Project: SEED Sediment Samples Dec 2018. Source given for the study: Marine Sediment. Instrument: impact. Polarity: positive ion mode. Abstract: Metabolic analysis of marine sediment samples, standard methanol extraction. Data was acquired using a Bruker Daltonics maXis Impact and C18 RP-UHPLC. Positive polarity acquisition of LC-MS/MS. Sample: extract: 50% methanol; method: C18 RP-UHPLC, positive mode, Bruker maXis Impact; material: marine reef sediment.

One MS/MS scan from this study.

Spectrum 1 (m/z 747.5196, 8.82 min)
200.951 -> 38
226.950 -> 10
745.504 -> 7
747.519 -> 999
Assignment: Tentative composition C38H76NaO12+. This scan alone may not settle the call.
Possible structures for C38H76O12 [M+Na]+ (probability): CCCCCCCCCCCCCCCCCC(=O)OCCOCCOCCOCCOCCOCCOCCOCCOCCOCCO, p=0.26; something else, p=0.74
Peaks: 747.519: C38H76NaO12+ precursor; 200.951: C2HO11+
